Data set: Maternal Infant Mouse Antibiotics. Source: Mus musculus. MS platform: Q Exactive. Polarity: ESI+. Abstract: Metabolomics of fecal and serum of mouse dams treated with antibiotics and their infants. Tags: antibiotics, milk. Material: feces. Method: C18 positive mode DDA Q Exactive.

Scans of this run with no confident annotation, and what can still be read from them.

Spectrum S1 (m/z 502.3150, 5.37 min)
313.2740 100 C19H37O3+
314.2775 23
155.0105 11 C3H8O5P+
57.0704 8 C4H9+
95.0856 7 C7H11+
71.0859 6 C5H11+
109.1013 5 C8H13+
81.0701 4 C6H9+
85.1014 4 C6H13+
449.2673 4 C22H42O7P+ (loss of 2 H2O + NH3)
83.0858 4
98.9844 4
69.0703 3
123.1170 2
104.1072 2
86.0967 2
97.1013 2
165.0911 2
Probably LPG 16:0, C22H45O9P, as [M+NH4]+.

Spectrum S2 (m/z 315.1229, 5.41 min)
149.0600 100 C9H9O2+ (piece *CCOC(=O)c1ccccc1)
105.0337 15 C7H5O+ benzoyl
150.0632 9
Likely Diethylene glycol dibenzoate, O=C(OCCOCCOC(=O)c1ccccc1)c1ccccc1 (C18H18O5, [M+H]+).
Ranked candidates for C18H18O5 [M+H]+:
- Diethylene glycol dibenzoate, O=C(OCCOCCOC(=O)c1ccccc1)c1ccccc1 84%
- not listed 16%

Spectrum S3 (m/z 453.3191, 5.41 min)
453.3192 100 C24H46NaO6+ precursor
115.0368 65 C3H8NaO3+
361.2722 5 C21H38NaO3+ (loss of C3H8O3)
116.0401 2
C24H46NaO6+; most likely C24H46O6 as [M+Na]+. No structure assigned.

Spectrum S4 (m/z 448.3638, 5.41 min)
95.0857 100 C7H11+
81.0701 78 C6H9+
135.1170 60 C10H15+
247.2423 60
109.1014 56 C8H13+
121.1013 51
339.2899 46 C21H39O3+
67.0546 37 C5H7+
83.0858 35 C6H11+
97.1013 28 C7H13+
69.0703 28 C5H9+
149.1327 25 C11H17+
57.0340 22 C3H5O+
123.1170 22 C9H15+
151.1483 20 C11H19+
75.0444 16 C3H7O2+
93.0700 14 C7H9+
110.0814 13
Tentatively Diglyceryl monooleate, CCCCCCCCC=CCCCCCCCC(=O)OCC(O)COCC(O)CO or a related isomer (C24H46O6, [M+NH4]+). Likely class: Glycerolipids.
Ranked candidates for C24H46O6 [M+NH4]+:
- Diglyceryl monooleate, CCCCCCCCC=CCCCCCCCC(=O)OCC(O)COCC(O)CO 28%
- [2-(2,3-dihydroxypropoxy)-3-hydroxypropyl] octadec-9-enoate, CCCCCCCCC=CCCCCCCCC(=O)OCC(CO)OCC(O)CO 9%
- CCCCCCCCC=CCCCCCCCC(=O)OC(CO)COCC(O)CO 6%
- not listed 57%

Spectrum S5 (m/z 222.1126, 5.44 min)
222.1128 100 C12H16NO3+ precursor
141.9588 75
119.0493 62 C8H7O+
58.0657 60 C3H8N+
113.9639 58
178.1229 50 C11H16NO+ (loss of CO2)
159.9694 35
140.9619 31
165.0549 23 C9H9O3+ (loss of C3H7N)
93.0700 22 C7H9+
158.9726 19
91.0544 19 C7H7+
112.9669 16
163.0394 15 C9H7O3+ (loss of C3H9N)
135.0443 14 C8H7O2+ (loss of C4H9NO)
121.0650 12 C8H9O+
139.9635 9
79.0545 8 C6H7+
Best ion formula, uncertain: C12H16NO3+.

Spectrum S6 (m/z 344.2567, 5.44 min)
163.0756 100 C10H11O2+
105.0337 73 C7H5O+
151.0756 55 C9H11O2+
81.0701 51 C6H9+
344.2565 47 C20H35NNaO2+ precursor
95.0857 42 C7H11+
279.2322 35 C18H31O2+ (loss of C2H4NNa)
109.1013 34 C8H13+
164.0789 32
125.0963 31 C8H13O+
67.0546 29 C5H7+
277.2166 29 C18H29O2+ (loss of C2H6NNa)
97.1013 26 C7H13+
107.0857 25 C8H11+
203.1280 24
93.0700 24 C7H9+
71.0859 22 C5H11+
121.1014 20
Probably NAE 18:3, C20H35NO2, as [M+Na]+. Another ion of the same compound would help confirm this.

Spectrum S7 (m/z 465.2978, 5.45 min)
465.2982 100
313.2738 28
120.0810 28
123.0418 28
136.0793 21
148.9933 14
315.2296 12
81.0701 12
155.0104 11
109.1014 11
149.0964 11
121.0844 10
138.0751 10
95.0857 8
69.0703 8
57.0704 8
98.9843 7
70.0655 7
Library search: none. No confident formula. By mass alone: 149.0964 C10H13O+, 120.0810 C8H10N+, 109.1014 C8H13+, 95.0857 C7H11+, 81.0701 C6H9+, 70.0655 C4H8N+, 69.0703 C5H9+, 57.0704 C4H9+.

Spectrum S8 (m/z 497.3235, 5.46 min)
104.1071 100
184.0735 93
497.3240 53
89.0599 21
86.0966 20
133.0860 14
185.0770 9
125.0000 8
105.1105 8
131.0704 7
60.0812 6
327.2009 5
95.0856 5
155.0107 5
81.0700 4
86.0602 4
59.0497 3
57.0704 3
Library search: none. No confident formula. By mass alone: 133.0860 C6H13O3+, 131.0704 C6H11O3+, 104.1071 C5H14NO+, 95.0856 C7H11+, 89.0599 C4H9O2+, 86.0966 C5H12N+, 60.0812 C3H10N+.
